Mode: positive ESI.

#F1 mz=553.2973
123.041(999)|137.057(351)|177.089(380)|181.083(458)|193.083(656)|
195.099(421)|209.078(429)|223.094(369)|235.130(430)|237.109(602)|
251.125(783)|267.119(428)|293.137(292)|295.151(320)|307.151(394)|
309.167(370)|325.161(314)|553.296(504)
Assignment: Tentative formulas, best first: C27H46NaO10+ 0.13. Retention 8.2 min.

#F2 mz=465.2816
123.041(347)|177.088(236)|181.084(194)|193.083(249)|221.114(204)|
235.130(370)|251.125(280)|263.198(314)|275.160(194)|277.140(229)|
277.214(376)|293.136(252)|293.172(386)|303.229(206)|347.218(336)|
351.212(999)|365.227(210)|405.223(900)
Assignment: Tentative formulas, best first: C24H42NaO7+ 0.18. Neutral losses: C6H10O5 to 303.229. Retention 8.2 min.

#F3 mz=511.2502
123.041(833)|137.057(418)|163.072(217) = C6H7N6+|177.088(198) = C7H9N6+|181.083(416) = C6H9N6O+|
193.083(393) = C7H9N6O+|195.098(378) = C7H11N6O+|207.099(320) = C8H11N6O+|209.078(999) = C7H9N6O2+|223.094(350) = C8H11N6O2+|
235.130(253) = C10H15N6O+|237.109(323) = C9H13N6O2+|251.125(383) = C10H15N6O2+|265.104(322) = C10H13N6O3+|267.119(480) = C10H15N6O3+|
307.151(216) = C13H19N6O3+|323.145(431)|381.187(395) = C16H25N6O5+
Assignment: Tentative composition C22H35N6O8+. The call may need more than this one scan. Retention 7.5 min.
Candidates for C22H34N6O8 [M+H]+, with the chance of each: CC(NC(=O)C1CCCN1C(=O)CNC(=O)C1CC(O)CN1C(=O)C1CCCN1C(=O)CN)C(=O)O 0.52; not listed 0.48

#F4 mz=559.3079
123.041(449)|179.104(291) = C9H16NaO2+|181.083(631) = C8H14NaO3+|195.099(434) = C9H16NaO3+|197.114(521) = C9H18NaO3+|
235.130(573) = C12H20NaO3+|237.145(313) = C12H22NaO3+|239.125(332) = C11H20NaO4+|253.141(417) = C12H22NaO4+|255.120(999) = C11H20NaO5+|
293.172(498) = C15H26NaO4+|309.201(329) = C16H30NaO4+|311.181(265) = C15H28NaO5+|313.162(515) = C14H26NaO6+|351.213(293) = C18H32NaO5+|
353.193(288) = C17H30NaO6+|429.243(335) = C20H38NaO8+|559.308(340) = C26H48NaO11+ precursor
Assignment: Tentative composition C26H48NaO11+. This ion alone may not settle the call. Retention 7.8 min.

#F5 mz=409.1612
123.041(82)|137.057(22) = C6H10NaO2+|165.088(27) = C8H14NaO2+|177.088(55) = C9H14NaO2+|181.083(43) = C8H14NaO3+|
193.083(68) = C9H14NaO3+|195.099(20) = C9H16NaO3+|207.099(19) = C10H16NaO3+|235.130(79) = C12H20NaO3+|237.109(31) = C11H18NaO4+|
277.140(23) = C14H22NaO4+|291.156(45)|295.151(22)|319.222(29)|321.204(21)|
335.183(64)|349.198(46)|409.162(999) = C22H26NaO6+ precursor
Assignment: Tentative composition C22H26NaO6+. Retention 7.9 min.

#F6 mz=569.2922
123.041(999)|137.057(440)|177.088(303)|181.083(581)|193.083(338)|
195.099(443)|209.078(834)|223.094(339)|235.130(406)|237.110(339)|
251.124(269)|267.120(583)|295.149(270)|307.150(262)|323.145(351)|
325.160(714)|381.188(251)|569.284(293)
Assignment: Tentative formulas, best first: C27H46NaO11+ 0.12. Retention 7.9 min.

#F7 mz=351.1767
123.041(413)|123.080(284) = C8H11O+|137.096(116) = C9H13O+|165.089(99)|177.088(238) = C9H14NaO2+|
191.104(103) = C10H16NaO2+|193.084(120) = C9H14NaO3+|225.072(200) = C9H14NaO5+|235.130(227) = C12H20NaO3+|237.110(111) = C11H18NaO4+|
249.146(174) = C13H22NaO3+|263.161(143) = C14H24NaO3+ (loss of C3H4O3)|291.156(206) = C15H24NaO4+ (loss of C2H4O2)|291.186(134)|293.172(176) = C15H26NaO4+ (loss of C2H2O2)|
333.203(159)|333.241(145)|351.176(999) = C17H28NaO6+ precursor
Assignment: Tentative composition C17H28NaO6+. Retention 8.3 min.

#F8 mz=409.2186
123.041(522)|123.080(183) = C8H11O+|177.088(765) = C9H14NaO2+|181.083(233) = C8H14NaO3+|193.083(674) = C9H14NaO3+|
197.078(362) = C8H14NaO4+|207.099(184) = C10H16NaO3+|235.130(224) = C12H20NaO3+|237.145(794) = C12H22NaO3+|275.161(190) = C15H24NaO3+|
289.177(401) = C16H26NaO3+|295.187(999) = C15H28NaO4+|309.202(330) = C16H30NaO4+|335.182(349) = C17H28NaO5+ (loss of C3H6O2)|335.218(304) = C18H32NaO4+ (loss of C2H2O3)|
349.197(217) = C18H30NaO5+ (loss of C2H4O2)|349.234(351)|351.213(211) = C18H32NaO5+ (loss of C2H2O2)
Assignment: C20H34NaO7+; most likely C20H34O7 as [M+Na]+. No structure assigned. Retention 8.4 min.

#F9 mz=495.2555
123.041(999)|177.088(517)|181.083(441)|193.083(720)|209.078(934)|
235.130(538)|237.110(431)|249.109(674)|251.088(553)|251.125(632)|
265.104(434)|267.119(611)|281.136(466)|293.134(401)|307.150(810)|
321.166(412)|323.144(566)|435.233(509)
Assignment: Tentative formulas, best first: C24H40NaO9+ 0.29. Neutral losses: C2H4O2 to 435.233. Retention 7.6 min.

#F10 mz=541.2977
59.050(267) = C3H7O+|123.041(999)|137.057(396) = C6H10NaO2+|177.088(268) = C9H14NaO2+|181.083(879) = C8H14NaO3+|
195.098(586) = C9H16NaO3+|221.114(275) = C11H18NaO3+|223.094(300) = C10H16NaO4+|235.130(448) = C12H20NaO3+|237.110(447) = C11H18NaO4+|
251.124(311) = C12H20NaO4+|253.141(345)|255.120(446) = C11H20NaO5+|293.171(370) = C15H26NaO4+|295.150(496) = C14H24NaO5+|
335.183(311) = C17H28NaO5+|353.192(299) = C17H30NaO6+|541.291(439) = C26H46NaO10+ precursor
Assignment: C26H46NaO10+; most likely C26H46O10 as [M+Na]+. No structure assigned. Retention 7.8 min.

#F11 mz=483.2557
123.041(999)|137.057(475) = C6H10NaO2+|177.088(297) = C9H14NaO2+|181.083(986) = C8H14NaO3+|183.062(240) = C7H12NaO4+|
193.083(192) = C9H14NaO3+|195.098(560) = C9H16NaO3+|197.078(241) = C8H14NaO4+|223.093(242) = C10H16NaO4+|235.130(485) = C12H20NaO3+|
237.109(785) = C11H18NaO4+|251.126(215) = C12H20NaO4+|255.120(290) = C11H20NaO5+|277.140(194) = C14H22NaO4+|293.171(198) = C15H26NaO4+|
295.150(601) = C14H24NaO5+|335.183(240) = C17H28NaO5+|353.192(424) = C17H30NaO6+
Assignment: Tentative composition C23H40NaO9+. A better scan would help confirm this. Retention 7.6 min.

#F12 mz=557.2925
123.041(999)|137.057(503) = C6H10NaO2+|139.073(205) = C6H12NaO2+|181.083(835) = C8H14NaO3+|183.062(224) = C7H12NaO4+|
195.098(490) = C9H16NaO3+|197.078(509) = C8H14NaO4+|197.115(199) = C9H18NaO3+|235.130(280) = C12H20NaO3+|237.109(391) = C11H18NaO4+|
239.125(281) = C11H20NaO4+|253.141(386) = C12H22NaO4+|255.120(403) = C11H20NaO5+|293.170(258) = C15H26NaO4+|295.150(385) = C14H24NaO5+|
311.144(252) = C14H24NaO6+|353.192(211) = C17H30NaO6+|427.226(202)
Assignment: Tentative composition C26H46NaO11+. This ion alone may not settle the call. Retention 8.0 min.

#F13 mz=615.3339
123.041(821)|137.057(365) = C6H10NaO2+|139.073(225) = C6H12NaO2+|181.083(999) = C8H14NaO3+|195.098(628) = C9H16NaO3+|
197.078(366) = C8H14NaO4+|197.113(207) = C9H18NaO3+|235.130(296) = C12H20NaO3+|237.109(354) = C11H18NaO4+|239.124(425) = C11H20NaO4+|
253.140(365) = C12H22NaO4+|255.120(483) = C11H20NaO5+|295.149(329)|309.164(248) = C24H21+|311.181(348) = C15H28NaO5+|
313.159(270) = C23H21O+|353.194(254)|369.187(205) = C17H30NaO7+
Assignment: Tentative composition C29H52NaO12+. This ion alone may not settle the call. Retention 8.2 min.

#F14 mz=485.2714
123.041(194)|139.072(177) = C6H12NaO2+|177.088(154) = C9H14NaO2+|181.083(273) = C8H14NaO3+|183.062(292) = C7H12NaO4+|
193.119(130) = C10H18NaO2+|195.099(327) = C9H16NaO3+|235.130(345) = C12H20NaO3+|237.109(183) = C11H18NaO4+|251.161(301) = C13H24NaO3+|
253.141(136) = C12H22NaO4+|293.171(535) = C15H26NaO4+|307.187(134) = C16H28NaO4+|313.161(113) = C14H26NaO6+|313.197(139) = C15H30NaO5+|
353.192(278) = C17H30NaO6+|425.287(299)|485.269(999) = C23H42NaO9+ precursor
Assignment: C23H42NaO9+; most likely C23H42O9 as [M+Na]+. No structure assigned. Retention 7.8 min.

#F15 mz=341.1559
109.101(520) = C8H13+|121.062(315) = C6H10NaO+|123.041(463)|123.116(137) = C9H15+|137.057(999) = C6H10NaO2+|
139.037(139) = C5H8NaO3+|149.133(148) = C11H17+|196.070(145)|204.062(612)|211.094(431) = C9H16NaO4+|
253.216(151)|277.215(559)|279.231(151)|281.211(148)|287.199(171)|
295.227(140)|305.211(625)|341.157(217) = C15H26NaO7+ precursor
Assignment: Tentative composition C15H26NaO7+. This ion alone may not settle the call. Retention 8.3 min.

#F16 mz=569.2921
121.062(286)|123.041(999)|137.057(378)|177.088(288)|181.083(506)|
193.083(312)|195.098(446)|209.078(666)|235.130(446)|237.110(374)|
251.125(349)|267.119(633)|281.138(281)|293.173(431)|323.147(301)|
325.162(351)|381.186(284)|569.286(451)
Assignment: Tentative formulas, best first: C27H46NaO11+ 0.30. Retention 7.5 min.

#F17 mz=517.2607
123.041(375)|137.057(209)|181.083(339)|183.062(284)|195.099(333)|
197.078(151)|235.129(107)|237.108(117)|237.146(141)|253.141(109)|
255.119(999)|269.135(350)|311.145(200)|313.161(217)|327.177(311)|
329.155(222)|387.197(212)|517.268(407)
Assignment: Tentative formulas, best first: C23H42NaO11+ 0.41. Retention 7.5 min.

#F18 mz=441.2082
101.059(186) = C5H9O2+|121.062(359) = C6H10NaO+|123.041(859)|137.057(999) = C6H10NaO2+|163.073(90) = C8H12NaO2+|
165.052(121) = C7H10NaO3+|179.067(133) = C8H12NaO3+|179.104(105) = C9H16NaO2+|181.083(517) = C8H14NaO3+|183.062(86) = C7H12NaO4+|
193.083(101) = C9H14NaO3+|195.099(103) = C9H16NaO3+|196.070(137)|197.078(411) = C8H14NaO4+|235.129(119) = C12H20NaO3+|
237.109(392) = C11H18NaO4+|311.146(303) = C14H24NaO6+|441.206(82) = C20H34NaO9+ precursor
Assignment: Tentative composition C20H34NaO9+. Retention 8.3 min.

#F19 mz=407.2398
123.038(42)|193.083(35) = C9H14NaO3+|233.114(91) = C12H18NaO3+|235.130(205) = C12H20NaO3+|237.109(33) = C11H18NaO4+|
289.175(33)|293.134(72) = C14H22NaO5+|293.170(264)|307.187(150) = C16H28NaO4+|319.187(40) = C17H28NaO4+ (loss of C4H8O2)|
319.222(241) = C18H32NaO3+ (loss of C3H4O3)|345.239(92) = C20H34NaO3+ (loss of CH2O3)|347.181(68) = C18H28NaO5+ (loss of C3H8O)|347.218(37) = C19H32NaO4+ (loss of C2H4O2)|349.197(92) = C18H30NaO5+ (loss of C3H6O)|
361.234(40) = C20H34NaO4+ (loss of CH2O2)|389.228(116) = C21H34NaO5+ (loss of H2O)|407.240(999) = C21H36NaO6+ precursor
Assignment: C21H36NaO6+; most likely C21H36O6 as [M+Na]+. No structure assigned. Retention 7.8 min.

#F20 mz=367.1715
109.101(151) = C8H13+|113.059(122) = C6H9O2+|121.061(164) = C6H10NaO+|123.041(999)|123.080(210) = C8H11O+|
137.057(573) = C6H10NaO2+|137.096(161) = C9H13O+|165.052(118) = C7H10NaO3+|179.067(167) = C8H12NaO3+|237.109(910) = C11H18NaO4+|
285.219(112)|303.231(207)|309.166(143) = C15H26NaO5+ (loss of C2H2O2)|313.214(173)|321.240(163)|
331.224(177)|349.236(163)|367.170(508) = C17H28NaO7+ precursor
Assignment: C17H28NaO7+; most likely C17H28O7 as [M+Na]+. No structure assigned. A better scan would help confirm this. Retention 8.2 min.

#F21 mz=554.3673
98.097(92) = C6H12N+|116.071(130) = C5H10NO2+|116.107(150) = C6H14NO+|123.042(83)|123.080(176) = C8H11O+|
158.117(999) = C8H16NO2+|179.106(66) = C11H15O2+|209.079(119)|210.084(69)|233.154(145)|
235.131(71)|252.127(80)|267.120(75)|277.140(71)|307.153(73) = C17H23O5+|
309.132(67) = C16H21O6+|309.168(88) = C17H25O5+|494.279(80)
Assignment: C30H52NO8+; most likely C30H51NO8 as [M+H]+. No structure assigned. Retention 7.5 min.
Candidates for C30H51NO8 [M+H]+, with the chance of each: CCC1OC(=O)CC(O)C(C)C(OC2OC(C)CC(N(C)C)C2O)C(C)CC(C)C(=O)C=CC2(C)OC2C1C 0.28; Izenamicin B2, CCC1OC(=O)CC(O)C(C)C(OC2OC(C)CC(N(C)C)C2O)C(C)CC(C)C(=O)C=CC(C)=CC1CO 0.25; CCC1OC(=O)C(C)=CC(C)C(OC2OC(C)CC(N(C)C)C2O)C(C)(OC)CC(C)C(=O)C(C)=CC1(C)O 0.12; CCC1OC(=O)C(C)C(O)C(C)C(OC2OC(C)CC(N(C)C)C2O)C(C)(OC)CC(C)=C2OC1(C)C=C2C 0.04; not listed 0.31

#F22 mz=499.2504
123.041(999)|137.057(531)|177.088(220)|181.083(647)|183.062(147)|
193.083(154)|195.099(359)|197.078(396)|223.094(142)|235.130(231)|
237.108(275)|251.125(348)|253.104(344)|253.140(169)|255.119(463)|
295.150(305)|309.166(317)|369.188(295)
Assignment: Tentative formulas, best first: C23H40NaO10+ 0.35. Retention 7.8 min.

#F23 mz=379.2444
123.041(168)|165.088(43) = C8H14NaO2+|195.062(42) = C8H12NaO4+|207.135(836) = C11H20NaO2+|265.177(999) = C14H26NaO3+|
275.198(88) = C16H28NaO2+|279.192(497) = C15H28NaO3+|319.186(78) = C17H28NaO4+ (loss of C3H8O)|321.202(114) = C17H30NaO4+ (loss of C3H6O)|379.243(715) = C20H36NaO5+ precursor
Assignment: C20H36NaO5+; most likely C20H36O5 as [M+Na]+. No structure assigned. Retention 8.2 min.
Candidates for C20H36O5 [M+Na]+, with the chance of each: CCC1OC(=O)C(C)C(O)C(C)C(O)C(C)CC(C)C(=O)CCC1C 0.34; CCC1OC(=O)C(C)C(O)C(C)C(O)C(C)CCC(=O)C(C)CC1C 0.15; CCC1OC(=O)C(C)C(O)C(C)CC(C)CCC(=O)C(C)C(O)C1C 0.07; CCC1OC(=O)C(C)C(O)C(C)CC(C)CC(C)C(=O)CC(O)C1C 0.05; not listed 0.39

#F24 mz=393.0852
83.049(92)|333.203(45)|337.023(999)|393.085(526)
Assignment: Neutral losses: C4H8 to 337.023. Small ions: 83.049 C5H7O+. Retention 7.7 min.

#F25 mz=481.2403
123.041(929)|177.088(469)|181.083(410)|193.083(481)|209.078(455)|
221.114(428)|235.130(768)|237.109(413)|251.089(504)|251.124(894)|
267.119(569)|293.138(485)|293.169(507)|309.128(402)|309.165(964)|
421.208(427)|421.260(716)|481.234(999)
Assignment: No confident match or formula. Retention 7.7 min.

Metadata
Mass spectrometer: LTQ Orbitrap Elite
Study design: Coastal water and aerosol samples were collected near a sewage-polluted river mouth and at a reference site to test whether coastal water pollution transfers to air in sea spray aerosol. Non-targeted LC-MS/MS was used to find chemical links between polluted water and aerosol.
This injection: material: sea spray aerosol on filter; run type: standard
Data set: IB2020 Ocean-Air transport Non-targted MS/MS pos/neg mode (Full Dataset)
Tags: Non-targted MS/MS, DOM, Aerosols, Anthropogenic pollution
